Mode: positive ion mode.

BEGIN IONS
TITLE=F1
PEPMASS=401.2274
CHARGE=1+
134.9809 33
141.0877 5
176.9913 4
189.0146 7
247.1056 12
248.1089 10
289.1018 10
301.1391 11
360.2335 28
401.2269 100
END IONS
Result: Tentative composition C22H34NaO5+. Another ion of the same compound would help confirm this. Retention time: 10.6 min.

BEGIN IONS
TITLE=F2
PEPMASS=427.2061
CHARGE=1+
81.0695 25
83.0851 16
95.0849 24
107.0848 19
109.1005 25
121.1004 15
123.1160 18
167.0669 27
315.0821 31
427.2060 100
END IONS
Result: Tentative composition C23H32NaO6+. Retention time: 10.7 min.
Assigned peaks: 81.0695: C6H9+; 83.0851: C6H11+; 95.0849: C7H11+; 107.0848: C8H11+; 109.1005: C8H13+; 121.1004: C9H13+; 123.1160: C9H15+; 167.0669: C7H12NaO3+; 315.0821: C15H16NaO6+; 427.2060: C23H32NaO6+ (precursor)

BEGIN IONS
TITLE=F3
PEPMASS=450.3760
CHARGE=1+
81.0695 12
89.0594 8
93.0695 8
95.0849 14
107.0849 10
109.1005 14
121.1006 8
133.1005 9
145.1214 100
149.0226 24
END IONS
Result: Tentative composition C24H52NO6+. This spectrum alone may not be enough to confirm it. Retention time: 10.7 min.
Candidates for C24H48O6 [M+NH4]+, with the chance of each: CCCCCCCCCCCCCCCOCCOCCOCCOCCOC=O (in silico), p=0.11; none of these, p=0.89
Assigned peaks: 81.0695: C6H9+; 93.0695: C7H9+; 95.0849: C7H11+; 107.0849: C8H11+; 109.1005: C8H13+; 121.1006: C9H13+; 133.1005: C10H13+; 145.1214: C8H17O2+

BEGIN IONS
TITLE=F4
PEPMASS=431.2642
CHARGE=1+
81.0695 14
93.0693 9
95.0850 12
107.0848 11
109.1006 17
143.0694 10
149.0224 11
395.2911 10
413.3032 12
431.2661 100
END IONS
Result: Fragments with one fitting formula: 143.0694 C7H11O3+, 109.1006 C8H13+, 107.0848 C8H11+, 95.0850 C7H11+, 93.0693 C7H9+, 81.0695 C6H9+. Retention time: 10.9 min.

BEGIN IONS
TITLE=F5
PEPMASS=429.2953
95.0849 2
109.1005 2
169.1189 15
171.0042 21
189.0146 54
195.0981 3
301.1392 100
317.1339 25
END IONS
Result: Candidate ion formulas, none certain: C25H42NaO4+ (score 0.18, explains 86%). Retention time: 10.9 min.

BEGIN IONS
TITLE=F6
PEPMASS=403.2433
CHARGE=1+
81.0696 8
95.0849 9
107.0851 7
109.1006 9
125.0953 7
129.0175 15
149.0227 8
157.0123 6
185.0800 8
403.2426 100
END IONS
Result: Tentative composition C22H36NaO5+. Another ion of the same compound would help confirm this. Retention time: 10.9 min.
Assigned peaks: 81.0696: C6H9+; 95.0849: C7H11+; 107.0851: C8H11+; 109.1006: C8H13+; 125.0953: C8H13O+; 129.0175: C5H5O4+; 149.0227: C8H5O3+; 157.0123: C6H5O5+; 185.0800: C9H13O4+; 403.2426: C22H36NaO5+ (precursor)

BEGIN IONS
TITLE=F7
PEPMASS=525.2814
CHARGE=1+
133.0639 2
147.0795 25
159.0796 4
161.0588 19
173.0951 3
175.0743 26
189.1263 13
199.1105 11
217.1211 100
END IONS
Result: Candidate ion formulas, none certain: C31H41O7+ (score 0.88, explains 92%). Under C31H41O7+: main product ions: 217.1211 C14H17O2+, 199.1105 C14H15O+, 189.1263 C13H17O+, 175.0743 C11H11O2+, 161.0588 C10H9O2+, 159.0796 C11H11O+, 147.0795 C10H11O+. Retention time: 10.9 min.

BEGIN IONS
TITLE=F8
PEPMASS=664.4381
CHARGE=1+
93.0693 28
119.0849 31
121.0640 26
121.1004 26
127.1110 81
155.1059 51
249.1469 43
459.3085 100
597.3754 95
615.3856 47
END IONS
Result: Ion C37H62NO9+, likely [M+NH4]+ of C37H58O9; structure open. Retention time: 10.9 min.
Assigned peaks: 93.0693: C7H9+; 119.0849: C9H11+; 121.0640: C8H9O+; 121.1004: C9H13+; 127.1110: C8H15O+; 155.1059: C9H15O2+; 249.1469: C15H21O3+; 459.3085: C28H43O5+; 597.3754: C36H53O7+; 615.3856: C36H55O8+

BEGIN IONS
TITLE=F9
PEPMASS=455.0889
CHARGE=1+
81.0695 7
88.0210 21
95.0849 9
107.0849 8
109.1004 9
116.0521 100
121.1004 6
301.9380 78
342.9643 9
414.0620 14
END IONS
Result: Fragments with one fitting formula: 121.1004 C9H13+, 109.1004 C8H13+, 107.0849 C8H11+, 95.0849 C7H11+, 81.0695 C6H9+. Retention time: 11.0 min.

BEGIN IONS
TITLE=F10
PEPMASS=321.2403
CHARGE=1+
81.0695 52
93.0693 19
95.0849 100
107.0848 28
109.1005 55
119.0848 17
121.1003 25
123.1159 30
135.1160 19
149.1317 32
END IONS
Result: Ion formula C20H33O3+; adduct and structure open. Likely class: Prenol lipids. A better scan would help confirm this. Retention time: 11.1 min.
Assigned peaks: 81.0695: C6H9+; 93.0693: C7H9+; 95.0849: C7H11+; 107.0848: C8H11+; 109.1005: C8H13+; 119.0848: C9H11+; 121.1003: C9H13+; 123.1159: C9H15+; 135.1160: C10H15+; 149.1317: C11H17+

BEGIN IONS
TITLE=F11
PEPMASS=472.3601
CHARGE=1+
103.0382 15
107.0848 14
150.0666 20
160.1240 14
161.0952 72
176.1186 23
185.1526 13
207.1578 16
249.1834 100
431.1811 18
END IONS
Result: Tentative composition C26H50NO6+. This spectrum alone may not be enough to confirm it. Retention time: 11.1 min.
Assigned peaks: 103.0382: C4H7O3+; 107.0848: C8H11+; 150.0666: C9H10O2+•; 160.1240: C12H16+•; 161.0952: C11H13O+; 176.1186: C12H16O+•; 185.1526: C11H21O2+; 207.1578: C10H23O4+; 249.1834: C16H25O2+

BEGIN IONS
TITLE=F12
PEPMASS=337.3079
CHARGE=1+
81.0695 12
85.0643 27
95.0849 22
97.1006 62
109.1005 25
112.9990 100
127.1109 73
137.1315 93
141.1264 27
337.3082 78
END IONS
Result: Ion formula C22H41O2+; adduct and structure open. Retention time: 11.2 min.
Assigned peaks: 81.0695: C6H9+; 85.0643: C5H9O+; 95.0849: C7H11+; 97.1006: C7H13+; 109.1005: C8H13+; 127.1109: C8H15O+; 137.1315: C10H17+; 141.1264: C9H17O+; 337.3082: C22H41O2+ (precursor)

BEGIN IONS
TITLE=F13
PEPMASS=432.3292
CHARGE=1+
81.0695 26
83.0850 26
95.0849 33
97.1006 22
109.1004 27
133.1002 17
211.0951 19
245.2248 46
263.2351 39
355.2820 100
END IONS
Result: Tentatively methyl 9,10-diacetyloxyoctadecanoate, CCCCCCCCC(OC(C)=O)C(CCCCCCCC(=O)OC)OC(C)=O or a related isomer (C23H42O6, [M+NH4]+). Likely class: Fatty Acyls. Retention time: 11.2 min.
Candidates for C23H42O6 [M+NH4]+, with the chance of each: methyl 9,10-diacetyloxyoctadecanoate, CCCCCCCCC(OC(C)=O)C(CCCCCCCC(=O)OC)OC(C)=O, p=0.37; methyl 9,13-diacetyloxyoctadecanoate, CCCCCC(CCCC(CCCCCCCC(=O)OC)OC(C)=O)OC(C)=O, p=0.04; none of these, p=0.59
Assigned peaks: 81.0695: C6H9+; 83.0850: C6H11+; 95.0849: C7H11+; 97.1006: C7H13+; 109.1004: C8H13+; 133.1002: C10H13+; 211.0951: C11H15O4+; 355.2820: C21H39O4+

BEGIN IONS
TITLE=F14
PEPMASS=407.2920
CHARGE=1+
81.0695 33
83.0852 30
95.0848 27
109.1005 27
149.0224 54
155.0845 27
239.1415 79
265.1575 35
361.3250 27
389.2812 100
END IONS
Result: Tentative composition C28H39O2+. Retention time: 11.2 min.
Assigned peaks: 81.0695: C6H9+; 83.0852: C6H11+; 95.0848: C7H11+; 109.1005: C8H13+; 155.0845: C12H11+; 239.1415: C17H19O+; 265.1575: C19H21O+; 389.2812: C28H37O+

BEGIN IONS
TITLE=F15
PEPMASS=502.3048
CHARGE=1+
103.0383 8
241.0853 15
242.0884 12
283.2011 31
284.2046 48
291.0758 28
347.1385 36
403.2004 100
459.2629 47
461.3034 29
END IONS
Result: Fragments with one fitting formula: 103.0383 C4H7O3+. Retention time: 11.3 min.

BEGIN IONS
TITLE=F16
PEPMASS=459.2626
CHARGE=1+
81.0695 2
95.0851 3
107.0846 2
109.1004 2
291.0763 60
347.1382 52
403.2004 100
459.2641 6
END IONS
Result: Tentative composition C27H40O4P+. Retention time: 11.3 min.
Assigned peaks: 291.0763: C15H16O4P+; 347.1382: C19H24O4P+; 403.2004: C23H32O4P+; 459.2641: C27H40O4P+ (precursor)

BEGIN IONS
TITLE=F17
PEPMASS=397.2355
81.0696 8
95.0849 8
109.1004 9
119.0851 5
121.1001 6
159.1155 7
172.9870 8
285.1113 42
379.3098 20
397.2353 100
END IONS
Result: Fragments with one fitting formula: 159.1155 C12H15+, 121.1001 C9H13+, 119.0851 C9H11+, 109.1004 C8H13+, 95.0849 C7H11+, 81.0696 C6H9+. Retention time: 11.4 min.

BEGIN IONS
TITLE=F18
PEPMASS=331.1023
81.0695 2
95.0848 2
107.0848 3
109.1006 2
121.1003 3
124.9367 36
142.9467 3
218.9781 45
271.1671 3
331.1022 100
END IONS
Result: Fragments with one fitting formula: 121.1003 C9H13+, 109.1006 C8H13+, 107.0848 C8H11+, 95.0848 C7H11+, 81.0695 C6H9+. Retention time: 11.5 min.

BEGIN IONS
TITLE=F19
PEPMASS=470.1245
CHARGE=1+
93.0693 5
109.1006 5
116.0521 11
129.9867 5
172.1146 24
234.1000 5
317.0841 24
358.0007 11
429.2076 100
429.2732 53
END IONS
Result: Fragments with one fitting formula: 109.1006 C8H13+, 93.0693 C7H9+. Retention time: 11.5 min.

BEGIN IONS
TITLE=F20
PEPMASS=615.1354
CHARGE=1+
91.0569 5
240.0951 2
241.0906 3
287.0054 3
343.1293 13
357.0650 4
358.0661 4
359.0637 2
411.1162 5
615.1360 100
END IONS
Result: Not annotated. Retention time: 11.5 min.

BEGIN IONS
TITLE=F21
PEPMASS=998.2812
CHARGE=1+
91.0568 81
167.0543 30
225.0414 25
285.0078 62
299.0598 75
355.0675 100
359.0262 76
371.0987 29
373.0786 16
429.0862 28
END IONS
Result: Likely siloxane background ion. Retention time: 11.6 min.

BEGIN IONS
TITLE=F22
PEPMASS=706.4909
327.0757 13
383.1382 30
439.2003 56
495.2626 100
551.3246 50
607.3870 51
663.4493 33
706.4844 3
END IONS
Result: Candidate ion formulas, none certain: C44H69NO4P+ (score 0.13, explains 100%). Retention time: 11.8 min.

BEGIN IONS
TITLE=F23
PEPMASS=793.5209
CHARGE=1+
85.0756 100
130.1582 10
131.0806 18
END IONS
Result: Fragments with one fitting formula: 131.0806 C5H11N2O2+, 130.1582 C8H20N+, 85.0756 C4H9N2+. Retention time: 12.0 min.

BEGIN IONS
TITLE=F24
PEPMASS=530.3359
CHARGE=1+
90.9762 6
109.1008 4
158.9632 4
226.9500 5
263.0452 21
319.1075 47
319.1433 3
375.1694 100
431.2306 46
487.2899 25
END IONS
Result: Candidate ion formulas, none certain: C31H49NO4P+ (score 0.33, explains 68%). Retention time: 12.1 min.

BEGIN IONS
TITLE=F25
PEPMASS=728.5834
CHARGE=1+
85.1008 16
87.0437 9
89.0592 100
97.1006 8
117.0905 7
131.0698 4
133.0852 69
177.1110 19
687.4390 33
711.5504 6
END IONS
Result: Tentatively CCCCCCCCCCCCCCCCCCOCCOCCOCCOCCOCCOCCOCCOCCOCCOCCO or a related isomer (C38H78O11, [M+NH4]+). Likely class: Organooxygen compounds. Retention time: 12.1 min.
Candidates for C38H78O11 [M+NH4]+, with the chance of each: CCCCCCCCCCCCCCCCCCOCCOCCOCCOCCOCCOCCOCCOCCOCCOCCO, p=0.51; none of these, p=0.49
Assigned peaks: 85.1008: C6H13+; 87.0437: C4H7O2+; 97.1006: C7H13+; 117.0905: C6H13O2+; 131.0698: C6H11O3+

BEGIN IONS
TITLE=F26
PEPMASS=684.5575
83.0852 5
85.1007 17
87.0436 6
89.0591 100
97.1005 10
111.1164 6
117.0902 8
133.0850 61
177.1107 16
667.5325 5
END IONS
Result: Tentatively CCCCCCCCCCCCCCCCCCOCCOCCOCCOCCOCCOCCOCCOCCOCCO or a related isomer (C36H74O10, [M+NH4]+). Likely class: Organooxygen compounds. Retention time: 12.2 min.
Candidates for C36H74O10 [M+NH4]+, with the chance of each: CCCCCCCCCCCCCCCCCCOCCOCCOCCOCCOCCOCCOCCOCCOCCO, p=0.53; none of these, p=0.47
Assigned peaks: 83.0852: C6H11+; 85.1007: C6H13+; 87.0436: C4H7O2+; 97.1005: C7H13+; 111.1164: C8H15+; 117.0902: C6H13O2+; 667.5325: C36H75O10+

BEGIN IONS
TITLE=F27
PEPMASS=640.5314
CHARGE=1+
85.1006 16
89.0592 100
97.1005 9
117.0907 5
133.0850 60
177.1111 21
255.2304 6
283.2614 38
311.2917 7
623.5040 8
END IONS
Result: Tentatively CCCCCCCCCCCCCCCCCCOCCOCCOCCOCCOCCOCCOCCOCCO or a related isomer (C34H70O9, [M+NH4]+). Likely class: Organooxygen compounds. Retention time: 12.2 min.
Candidates for C34H70O9 [M+NH4]+, with the chance of each: CCCCCCCCCCCCCCCCCCOCCOCCOCCOCCOCCOCCOCCOCCO, p=0.37; none of these, p=0.63
Assigned peaks: 85.1006: C6H13+; 97.1005: C7H13+; 117.0907: C6H13O2+; 255.2304: C16H31O2+; 283.2614: C18H35O2+; 311.2917: C20H39O2+; 623.5040: C34H71O9+

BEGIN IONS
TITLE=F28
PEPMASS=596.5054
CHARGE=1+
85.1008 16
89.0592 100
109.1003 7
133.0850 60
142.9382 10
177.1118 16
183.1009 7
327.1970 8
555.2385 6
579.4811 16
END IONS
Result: Tentatively CCCCCCCCCCCCCCCCCCOCCOCCOCCOCCOCCOCCOCCO or a related isomer (C32H66O8, [M+NH4]+). Likely class: Organooxygen compounds. Retention time: 12.2 min.
Candidates for C32H66O8 [M+NH4]+, with the chance of each: CCCCCCCCCCCCCCCCCCOCCOCCOCCOCCOCCOCCOCCO, p=0.56; none of these, p=0.44
Assigned peaks: 85.1008: C6H13+; 109.1003: C8H13+; 183.1009: C10H15O3+; 579.4811: C32H67O8+

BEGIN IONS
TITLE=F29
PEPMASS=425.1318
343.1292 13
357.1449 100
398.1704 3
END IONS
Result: Candidate ion formulas, none certain: C25H22NaO5+ (score 0.20, explains 77%). Retention time: 12.3 min.

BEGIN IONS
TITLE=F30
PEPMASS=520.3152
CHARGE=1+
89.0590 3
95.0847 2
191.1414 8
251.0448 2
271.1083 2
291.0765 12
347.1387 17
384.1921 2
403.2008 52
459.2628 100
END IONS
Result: Candidate ion formulas, none certain: C29H47NO5P+ (score 0.42, explains 83%). Retention time: 12.4 min.

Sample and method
Source given for the study: environmental samples
Mass spectrometer: Q Exactive
Study design: Non-targeted metabolomics of solid-phase extracted dissolved organic matter from seawater and sea spray aerosol produced in a marine aerosol reactor tank during induced phytoplankton blooms. Samples come from several bloom stages and blanks.
Preparation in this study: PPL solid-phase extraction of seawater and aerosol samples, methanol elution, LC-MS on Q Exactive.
Run details: time: bloom 2A; extract: PPL solid-phase extraction, methanol elution
Data set: IIN - MART2018 Sea Spray Aerosol
Keywords: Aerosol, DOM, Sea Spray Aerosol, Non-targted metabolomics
